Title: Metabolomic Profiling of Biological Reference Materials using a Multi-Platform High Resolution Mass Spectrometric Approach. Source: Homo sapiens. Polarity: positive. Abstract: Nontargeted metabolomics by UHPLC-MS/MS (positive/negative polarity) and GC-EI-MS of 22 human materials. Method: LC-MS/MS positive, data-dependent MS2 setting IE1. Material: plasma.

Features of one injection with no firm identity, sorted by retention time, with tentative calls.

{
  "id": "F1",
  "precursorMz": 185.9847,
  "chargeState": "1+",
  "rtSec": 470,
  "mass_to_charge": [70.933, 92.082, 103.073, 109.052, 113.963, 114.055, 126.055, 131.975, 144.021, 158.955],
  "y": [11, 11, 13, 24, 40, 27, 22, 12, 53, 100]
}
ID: No formula scored well. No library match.

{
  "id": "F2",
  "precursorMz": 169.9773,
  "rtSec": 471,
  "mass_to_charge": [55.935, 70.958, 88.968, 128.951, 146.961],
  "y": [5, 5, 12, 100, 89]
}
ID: Likely inorganic or metal-containing ion.

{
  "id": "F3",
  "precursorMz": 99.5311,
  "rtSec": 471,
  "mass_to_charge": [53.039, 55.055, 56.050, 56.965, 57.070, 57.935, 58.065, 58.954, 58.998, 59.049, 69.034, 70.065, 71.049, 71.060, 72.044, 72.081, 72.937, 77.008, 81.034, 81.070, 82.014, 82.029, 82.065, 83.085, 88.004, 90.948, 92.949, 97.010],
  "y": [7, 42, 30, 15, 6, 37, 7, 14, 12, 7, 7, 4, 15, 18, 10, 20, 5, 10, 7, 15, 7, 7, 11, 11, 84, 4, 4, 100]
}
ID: No formula scored well. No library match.

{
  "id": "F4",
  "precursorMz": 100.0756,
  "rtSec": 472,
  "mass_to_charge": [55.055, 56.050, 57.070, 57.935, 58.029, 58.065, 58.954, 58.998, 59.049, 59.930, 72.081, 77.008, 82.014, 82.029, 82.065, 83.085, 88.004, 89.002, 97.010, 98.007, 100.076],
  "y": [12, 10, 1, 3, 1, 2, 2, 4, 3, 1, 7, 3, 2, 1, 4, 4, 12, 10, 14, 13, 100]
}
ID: Losses from the precursor: H2O to 82.065, CO to 72.081, C2H2O to 58.065, CH3NO to 55.055. The ion is C5H10NO+.

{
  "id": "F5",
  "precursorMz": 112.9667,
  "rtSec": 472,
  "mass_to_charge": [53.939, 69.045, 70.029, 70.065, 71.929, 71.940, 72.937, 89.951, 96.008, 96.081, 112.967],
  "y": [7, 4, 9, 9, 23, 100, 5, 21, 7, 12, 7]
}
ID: No formula scored well. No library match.

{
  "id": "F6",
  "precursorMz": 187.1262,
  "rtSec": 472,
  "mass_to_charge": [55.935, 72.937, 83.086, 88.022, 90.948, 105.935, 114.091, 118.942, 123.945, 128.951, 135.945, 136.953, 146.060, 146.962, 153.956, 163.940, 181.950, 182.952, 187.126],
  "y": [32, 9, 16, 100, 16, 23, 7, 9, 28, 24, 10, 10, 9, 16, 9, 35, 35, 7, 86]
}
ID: The ion is C9H19N2S+. This scan alone may not settle the call. Some main peaks are unassigned, so the spectrum may be mixed.

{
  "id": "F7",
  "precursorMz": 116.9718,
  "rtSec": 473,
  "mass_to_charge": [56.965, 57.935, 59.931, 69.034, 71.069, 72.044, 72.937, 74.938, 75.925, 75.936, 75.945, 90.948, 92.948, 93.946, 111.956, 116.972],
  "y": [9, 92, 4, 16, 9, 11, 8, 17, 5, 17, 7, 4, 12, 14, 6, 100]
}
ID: Likely inorganic or metal-containing ion.

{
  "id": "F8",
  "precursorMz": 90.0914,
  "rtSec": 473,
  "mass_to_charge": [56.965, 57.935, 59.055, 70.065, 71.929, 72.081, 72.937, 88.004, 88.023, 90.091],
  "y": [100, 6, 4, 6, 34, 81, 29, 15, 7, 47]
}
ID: Losses from the precursor: H2O to 72.081. The ion is C4H12NO+. Some main peaks are unassigned, so the spectrum may be mixed.

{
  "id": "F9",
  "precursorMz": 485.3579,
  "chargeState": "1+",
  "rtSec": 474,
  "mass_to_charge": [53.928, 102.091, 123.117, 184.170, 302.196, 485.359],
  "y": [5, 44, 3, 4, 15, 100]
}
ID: [M+H]+ of C26H48N2O6, probably CC1(C)CC(OC(=O)CCC(=O)OC2CC(C)(C)N(CCO)C(C)(C)C2)CC(C)(C)N1CCO. Class: Piperidines.
Possible structures for C26H48N2O6 [M+H]+ (probability): CC1(C)CC(OC(=O)CCC(=O)OC2CC(C)(C)N(CCO)C(C)(C)C2)CC(C)(C)N1CCO, p=0.71; CCON1C(C)(C)CC(OC(=O)CCC(=O)OC2CC(C)(C)N(OCC)C(C)(C)C2)CC1(C)C, p=0.04; something else, p=0.25

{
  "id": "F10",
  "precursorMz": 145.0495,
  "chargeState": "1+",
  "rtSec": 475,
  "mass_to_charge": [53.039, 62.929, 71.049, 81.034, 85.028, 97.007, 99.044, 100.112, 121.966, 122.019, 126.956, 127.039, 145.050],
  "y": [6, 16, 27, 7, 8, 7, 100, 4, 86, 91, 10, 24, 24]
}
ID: Losses from the precursor: H2O to 127.039, CH2O2 to 99.044, C2H2O3 to 71.049. The ion is C6H9O4+. Some main peaks are unassigned, so the spectrum may be mixed.

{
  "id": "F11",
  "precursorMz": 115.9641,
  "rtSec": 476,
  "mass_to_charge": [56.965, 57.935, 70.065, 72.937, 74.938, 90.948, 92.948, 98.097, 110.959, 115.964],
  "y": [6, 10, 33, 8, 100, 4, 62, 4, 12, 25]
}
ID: Probably not a sample metabolite as such: nickel adduct ion, NiC2H4NO+.

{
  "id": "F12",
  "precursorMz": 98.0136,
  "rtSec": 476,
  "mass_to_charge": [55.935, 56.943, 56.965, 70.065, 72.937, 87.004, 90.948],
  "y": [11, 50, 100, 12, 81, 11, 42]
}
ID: Likely inorganic or metal-containing ion.

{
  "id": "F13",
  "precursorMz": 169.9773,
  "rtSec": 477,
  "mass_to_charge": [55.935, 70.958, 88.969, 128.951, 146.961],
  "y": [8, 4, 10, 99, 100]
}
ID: Likely inorganic or metal-containing ion.

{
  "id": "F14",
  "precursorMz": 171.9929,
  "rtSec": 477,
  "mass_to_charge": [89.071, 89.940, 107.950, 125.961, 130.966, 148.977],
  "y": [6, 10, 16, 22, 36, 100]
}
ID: Likely inorganic or metal-containing ion.

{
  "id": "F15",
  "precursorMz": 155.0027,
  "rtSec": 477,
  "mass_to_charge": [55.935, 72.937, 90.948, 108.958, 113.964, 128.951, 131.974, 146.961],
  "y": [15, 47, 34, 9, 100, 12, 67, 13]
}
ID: Likely inorganic or metal-containing ion.

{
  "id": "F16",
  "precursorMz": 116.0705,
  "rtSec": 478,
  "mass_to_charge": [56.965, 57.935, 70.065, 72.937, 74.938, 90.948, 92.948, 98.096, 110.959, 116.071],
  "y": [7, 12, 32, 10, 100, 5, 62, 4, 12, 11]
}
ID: Losses from the precursor: CH2O2 to 70.065. The ion is C5H10NO2+. Some main peaks are unassigned, so the spectrum may be mixed.

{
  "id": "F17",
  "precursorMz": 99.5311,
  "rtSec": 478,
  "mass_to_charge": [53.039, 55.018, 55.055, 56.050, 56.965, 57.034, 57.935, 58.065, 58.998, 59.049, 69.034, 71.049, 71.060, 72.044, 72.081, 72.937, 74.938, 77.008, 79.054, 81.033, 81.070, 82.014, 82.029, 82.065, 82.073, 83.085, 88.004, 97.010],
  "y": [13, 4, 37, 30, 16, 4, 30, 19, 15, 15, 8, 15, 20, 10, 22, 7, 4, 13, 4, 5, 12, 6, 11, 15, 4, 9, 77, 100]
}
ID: No formula scored well. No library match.

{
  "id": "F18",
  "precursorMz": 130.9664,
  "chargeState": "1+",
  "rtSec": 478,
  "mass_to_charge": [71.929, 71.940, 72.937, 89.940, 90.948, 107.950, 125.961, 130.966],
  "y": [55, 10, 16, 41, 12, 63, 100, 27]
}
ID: Likely inorganic or metal-containing ion.

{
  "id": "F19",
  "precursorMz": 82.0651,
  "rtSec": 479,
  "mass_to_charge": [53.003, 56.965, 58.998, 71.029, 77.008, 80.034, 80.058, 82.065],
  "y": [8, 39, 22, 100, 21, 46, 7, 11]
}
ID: The ion is C5H8N+. This ion alone may not settle the call. Some main peaks are unassigned, so the spectrum may be mixed.
